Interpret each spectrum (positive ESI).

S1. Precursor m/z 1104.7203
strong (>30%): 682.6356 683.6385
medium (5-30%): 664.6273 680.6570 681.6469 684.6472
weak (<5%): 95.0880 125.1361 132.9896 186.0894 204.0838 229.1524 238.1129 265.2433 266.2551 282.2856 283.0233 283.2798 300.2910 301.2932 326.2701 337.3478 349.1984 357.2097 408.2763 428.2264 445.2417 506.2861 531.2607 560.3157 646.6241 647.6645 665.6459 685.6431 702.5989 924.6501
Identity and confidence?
[M+H]+ of C54H106NO19P; a weak lead is MIPC-D (C24), CCCCCCCCCCCCCCCCCCCCCC(O)C(O)C(=O)NC(COP(=O)(O)OC1C(O)C(O)C(O)C(O)C1OC1OC(CO)C(O)C(O)C1O)C(O)C(O)CCCCCCCCCCCCCC or something close to it. Estimated probability 0.52. Elutes at 7.2 min.
Structure candidates for C54H106NO19P [M+H]+, most likely first: MIPC-D (C24), CCCCCCCCCCCCCCCCCCCCCC(O)C(O)C(=O)NC(COP(=O)(O)OC1C(O)C(O)C(O)C(O)C1OC1OC(CO)C(O)C(O)C1O)C(O)C(O)CCCCCCCCCCCCCC, p=0.16; something else, p=0.84
Peak assignments: 684.6472 C42H87NO3P+; 682.6356 C42H84NO5+; 680.6570 C43H86NO4+; 664.6273 C42H82NO4+; 646.6241 C39H85NO3P+; 300.2910 C18H38NO2+

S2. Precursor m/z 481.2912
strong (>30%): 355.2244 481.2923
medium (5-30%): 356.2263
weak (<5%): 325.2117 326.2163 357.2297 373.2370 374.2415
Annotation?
Likely formula C28H42O5 ([M+Na]+, ion C28H42NaO5+). Estimated probability 0.79. Elutes at 7.3 min.
Structure candidates for C28H42O5 [M+Na]+, most likely first: Chaxine B, CC(C)C(C)C=CC(C)C1CCC2C(=CC(=O)OC3(C)CCC(O)CC3=O)C(=O)CCC21C, p=0.30; CC(C)C(C)C=CC(C)C1CCC2C(=CC(=O)OC3CCC(C)(O)C(=O)C3)C(=O)CCC21C, p=0.03; something else, p=0.67
Peak assignments: 481.2923 precursor; 355.2244 C21H32NaO3+

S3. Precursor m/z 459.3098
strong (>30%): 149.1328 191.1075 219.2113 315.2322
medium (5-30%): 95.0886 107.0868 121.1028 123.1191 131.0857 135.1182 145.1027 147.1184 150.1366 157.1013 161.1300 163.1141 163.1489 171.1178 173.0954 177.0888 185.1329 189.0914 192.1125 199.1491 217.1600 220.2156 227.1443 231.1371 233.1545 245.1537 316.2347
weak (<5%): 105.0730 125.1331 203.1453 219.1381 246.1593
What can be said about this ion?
Likely formula C28H42O5 ([M+H]+, ion C28H43O5+). Estimated probability 0.85. Elutes at 7.3 min.
Structure candidates for C28H42O5 [M+H]+, most likely first: Chaxine B, CC(C)C(C)C=CC(C)C1CCC2C(=CC(=O)OC3(C)CCC(O)CC3=O)C(=O)CCC21C, p=0.19; something else, p=0.81
Peak assignments: 315.2322 C21H31O2+; 245.1537 C16H21O2+; 233.1545 C15H21O2+; 227.1443 C16H19O+; 219.2113 C16H27+; 219.1381 C14H19O2+; 217.1600 C15H21O+; 199.1491 C15H19+; 191.1075 C12H15O2+; 189.0914 C12H13O2+; 185.1329 C14H17+; 171.1178 C13H15+; 163.1489 C12H19+; 157.1013 C12H13+; 149.1328 C11H17+; 147.1184 C11H15+; 145.1027 C11H13+; 135.1182 C10H15+; 131.0857 C10H11+; 125.1331 C9H17+; 107.0868 C8H11+

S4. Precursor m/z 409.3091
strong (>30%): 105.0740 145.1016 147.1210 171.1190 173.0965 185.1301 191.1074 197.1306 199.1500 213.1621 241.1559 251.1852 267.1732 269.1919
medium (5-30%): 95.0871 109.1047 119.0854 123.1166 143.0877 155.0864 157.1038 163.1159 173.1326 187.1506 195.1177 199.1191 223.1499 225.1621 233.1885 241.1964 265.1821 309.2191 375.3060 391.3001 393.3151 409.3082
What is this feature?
Tentative composition C28H41O2+. Elutes at 7.4 min.

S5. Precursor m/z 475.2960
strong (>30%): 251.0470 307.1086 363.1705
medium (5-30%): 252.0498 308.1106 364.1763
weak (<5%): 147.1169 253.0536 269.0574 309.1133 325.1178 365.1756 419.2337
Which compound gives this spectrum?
Likely formula C28H43O4P ([M+H]+, ion C28H44O4P+). Likely class: Organic phosphoric acids and derivatives. Estimated probability 0.90. Elutes at 7.0 min.
Structure candidates for C28H43O4P [M+H]+, most likely first: bis(2,4-ditert-butylphenyl) hydrogen phosphate, CC(C)(C)c1ccc(OP(=O)(O)Oc2ccc(C(C)(C)C)cc2C(C)(C)C)c(C(C)(C)C)c1, p=0.30; bis(2,6-ditert-butylphenyl) hydrogen phosphate, CC(C)(C)c1cccc(C(C)(C)C)c1OP(=O)(O)Oc1c(C(C)(C)C)cccc1C(C)(C)C, p=0.07; CC(C)(C)CC(C)(C)c1ccc(OP(=O)(O)Oc2ccc(C(C)(C)CC(C)(C)C)cc2)cc1, p=0.04; bis(3,5-ditert-butylphenyl) hydrogen phosphate, CC(C)(C)c1cc(OP(=O)(O)Oc2cc(C(C)(C)C)cc(C(C)(C)C)c2)cc(C(C)(C)C)c1, p=0.03; something else, p=0.56
Peak assignments: 307.1086 C16H20O4P+; 251.0470 C12H12O4P+

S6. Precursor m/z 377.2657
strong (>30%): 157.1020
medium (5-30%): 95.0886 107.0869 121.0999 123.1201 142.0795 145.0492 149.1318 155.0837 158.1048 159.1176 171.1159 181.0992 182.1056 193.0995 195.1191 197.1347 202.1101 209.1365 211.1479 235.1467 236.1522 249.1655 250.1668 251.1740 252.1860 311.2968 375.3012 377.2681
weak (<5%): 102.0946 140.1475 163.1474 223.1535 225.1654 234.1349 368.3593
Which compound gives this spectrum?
The ion is C21H38NaO4+. Another ion of the same compound would help confirm this. Elutes at 6.9 min.

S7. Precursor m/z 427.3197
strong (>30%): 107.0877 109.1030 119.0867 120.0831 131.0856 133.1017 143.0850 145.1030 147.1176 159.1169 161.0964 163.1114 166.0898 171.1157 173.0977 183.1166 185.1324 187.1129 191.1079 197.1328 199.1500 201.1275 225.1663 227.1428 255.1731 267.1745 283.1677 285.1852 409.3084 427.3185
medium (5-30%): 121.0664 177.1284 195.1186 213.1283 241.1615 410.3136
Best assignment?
Tentative composition C28H43O3+. Estimated probability 0.70. Elutes at 7.4 min.
Peak assignments: 427.3185 precursor; 285.1852 C19H25O2+; 267.1745 C19H23O+; 227.1428 C16H19O+; 213.1283 C15H17O+; 201.1275 C14H17O+; 199.1500 C15H19+; 197.1328 C15H17+; 195.1186 C15H15+; 191.1079 C12H15O2+; 187.1129 C13H15O+; 185.1324 C14H17+; 183.1166 C14H15+; 177.1284 C12H17O+; 173.0977 C12H13O+; 163.1114 C11H15O+; 161.0964 C11H13O+; 159.1169 C12H15+; 147.1176 C11H15+; 143.0850 C11H11+; 133.1017 C10H13+; 131.0856 C10H11+; 119.0867 C9H11+

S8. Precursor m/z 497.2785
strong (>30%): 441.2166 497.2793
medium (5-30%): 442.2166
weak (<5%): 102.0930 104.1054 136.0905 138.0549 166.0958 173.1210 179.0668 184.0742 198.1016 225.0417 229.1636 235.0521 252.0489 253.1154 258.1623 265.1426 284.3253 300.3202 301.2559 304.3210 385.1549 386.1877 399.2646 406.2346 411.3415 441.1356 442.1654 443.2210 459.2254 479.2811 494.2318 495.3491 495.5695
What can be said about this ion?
[M+H]+ of C24H40N4O5S; best candidate, uncertain: Cc1c(C)c(S(=O)(=O)NC(N)=NCCCC(N)C(=O)OC(C)(C)C)c(C)c2c1OC(C)(C)CC2. This scan alone may not settle the call. Estimated probability 0.52. Elutes at 7.0 min.
Structure candidates for C24H40N4O5S [M+H]+, most likely first: Cc1c(C)c(S(=O)(=O)NC(N)=NCCCC(N)C(=O)OC(C)(C)C)c(C)c2c1OC(C)(C)CC2, p=0.52; something else, p=0.48
Peak assignments: 497.2793 precursor; 441.2166 C20H33N4O5S+ (loss of C4H8); 385.1549 C16H25N4O5S+; 229.1636 C13H25OS+

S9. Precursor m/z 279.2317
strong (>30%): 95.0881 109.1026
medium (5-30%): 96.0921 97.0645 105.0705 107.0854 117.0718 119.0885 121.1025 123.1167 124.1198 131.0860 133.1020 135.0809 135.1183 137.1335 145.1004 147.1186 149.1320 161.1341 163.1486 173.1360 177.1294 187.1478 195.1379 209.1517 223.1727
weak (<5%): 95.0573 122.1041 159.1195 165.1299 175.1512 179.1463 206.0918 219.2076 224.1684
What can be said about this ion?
Tentatively the lipid FA 18:3 (C18H30O2, [M+H]+). Estimated probability 0.52. Elutes at 7.0 min.
Peak assignments: 195.1379 C12H19O2+ (loss of C6H12); 163.1486 C12H19+; 161.1341 C12H17+; 149.1320 C11H17+; 137.1335 C10H17+; 135.1183 C10H15+; 135.0809 C9H11O+; 133.1020 C10H13+; 131.0860 C10H11+; 123.1167 C9H15+; 121.1025 C9H13+; 109.1026 C8H13+; 107.0854 C8H11+; 105.0705 C8H9+; 97.0645 C6H9O+

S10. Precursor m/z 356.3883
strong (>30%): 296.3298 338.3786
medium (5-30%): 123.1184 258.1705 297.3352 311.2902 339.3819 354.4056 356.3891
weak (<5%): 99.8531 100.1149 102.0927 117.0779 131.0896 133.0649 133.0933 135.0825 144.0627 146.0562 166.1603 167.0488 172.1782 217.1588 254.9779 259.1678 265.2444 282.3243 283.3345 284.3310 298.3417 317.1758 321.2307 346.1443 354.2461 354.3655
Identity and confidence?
Likely formula C23H49NO ([M+H]+, ion C23H50NO+). This scan alone may not settle the call. Estimated probability 0.79. Elutes at 7.1 min.
Structure candidates for C23H49NO [M+H]+, most likely first: 1-(icosylamino)propan-2-ol, CCCCCCCCCCCCCCCCCCCCNCC(C)O, p=0.12; 1-aminotricosan-2-ol, CCCCCCCCCCCCCCCCCCCCCC(O)CN, p=0.03; something else, p=0.85
Peak assignments: 356.3891 precursor; 338.3786 C23H48N+ (loss of H2O)

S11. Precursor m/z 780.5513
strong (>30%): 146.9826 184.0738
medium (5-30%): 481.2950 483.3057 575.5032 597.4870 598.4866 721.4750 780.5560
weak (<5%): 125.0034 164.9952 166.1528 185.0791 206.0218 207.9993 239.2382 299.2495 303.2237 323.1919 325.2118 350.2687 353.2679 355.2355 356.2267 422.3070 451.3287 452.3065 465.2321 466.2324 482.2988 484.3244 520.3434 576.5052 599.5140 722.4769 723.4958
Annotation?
Tentative composition C42H80NNaO8P+. Likely class: Glycerophospholipids. Estimated probability 0.62. Elutes at 7.4 min.
Peak assignments: 780.5560 precursor; 146.9826 C2H5NaO4P+

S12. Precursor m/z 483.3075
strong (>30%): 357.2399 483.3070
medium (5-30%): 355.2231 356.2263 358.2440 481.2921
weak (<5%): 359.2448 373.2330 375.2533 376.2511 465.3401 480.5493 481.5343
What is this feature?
Tentative composition C28H44NaO5+. Estimated probability 0.66. Elutes at 7.4 min.
Structure candidates for C28H44O5 [M+Na]+, most likely first: Chaxine D, CC(C)C(C)CCC(C)C1CCC2C(=CC(=O)OC3(C)CCC(O)CC3=O)C(=O)CCC21C, p=0.23; something else, p=0.77
Peak assignments: 483.3070 precursor; 357.2399 C21H34NaO3+

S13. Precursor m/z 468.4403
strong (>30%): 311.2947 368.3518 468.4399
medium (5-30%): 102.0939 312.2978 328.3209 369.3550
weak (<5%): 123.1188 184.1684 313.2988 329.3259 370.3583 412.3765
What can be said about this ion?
[M+H]+ of C29H57NO3; a weak lead is CCCCCCCCCCCCCCCCCC(=O)OCCN1C(C)(C)CC(O)CC1(C)C or something close to it. Likely class: Fatty Acyls. Estimated probability 0.63. Elutes at 7.3 min.
Structure candidates for C29H57NO3 [M+H]+, most likely first: CCCCCCCCCCCCCCCCCC(=O)OCCN1C(C)(C)CC(O)CC1(C)C, p=0.63; something else, p=0.37
Peak assignments: 468.4399 precursor; 368.3518 C23H46NO2+; 328.3209 C20H42NO2+; 311.2947 C20H39O2+

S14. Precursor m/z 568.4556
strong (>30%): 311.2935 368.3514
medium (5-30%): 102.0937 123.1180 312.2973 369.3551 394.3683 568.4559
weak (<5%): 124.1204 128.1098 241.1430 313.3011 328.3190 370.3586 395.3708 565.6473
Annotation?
Likely formula C33H61NO6 ([M+H]+, ion C33H62NO6+). Estimated probability 0.88. Elutes at 7.3 min.
Structure candidates for C33H61NO6 [M+H]+, most likely first: CCCCCCCCCCCCCCCCCC(=O)OCCN1C(C)(C)CC(OC(=O)CCC(=O)O)CC1(C)C (in silico), p=0.22; something else, p=0.78
Peak assignments: 568.4559 precursor; 394.3683 C25H48NO2+; 368.3514 C23H46NO2+; 311.2935 C20H39O2+; 123.1180 C9H15+

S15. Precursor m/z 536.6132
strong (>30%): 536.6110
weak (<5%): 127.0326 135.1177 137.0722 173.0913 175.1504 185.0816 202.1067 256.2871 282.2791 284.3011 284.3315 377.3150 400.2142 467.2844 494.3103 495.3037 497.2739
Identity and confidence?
Tentative composition C37H78N+. This scan alone may not settle the call. Elutes at 7.2 min.

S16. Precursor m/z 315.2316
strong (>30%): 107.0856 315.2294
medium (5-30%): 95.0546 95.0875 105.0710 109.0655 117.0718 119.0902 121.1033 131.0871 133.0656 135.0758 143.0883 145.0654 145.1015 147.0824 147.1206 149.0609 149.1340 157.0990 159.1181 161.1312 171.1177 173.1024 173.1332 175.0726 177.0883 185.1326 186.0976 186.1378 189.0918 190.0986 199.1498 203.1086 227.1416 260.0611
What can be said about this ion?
Low-mass fragments fit 173.1332 C13H17+, 171.1177 C13H15+, 159.1181 C12H15+, 149.1340 C11H17+, 145.1015 C11H13+, 107.0856 C8H11+, 105.0710 C8H9+. Elutes at 7.3 min.

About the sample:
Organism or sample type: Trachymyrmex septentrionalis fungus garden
Mass spectrometer: maXis
Sample metadata: material: fungus garden; method: C18 reversed phase, ESI positive, maXis Q-TOF; extract: dichloromethane:methanol 2:1
Data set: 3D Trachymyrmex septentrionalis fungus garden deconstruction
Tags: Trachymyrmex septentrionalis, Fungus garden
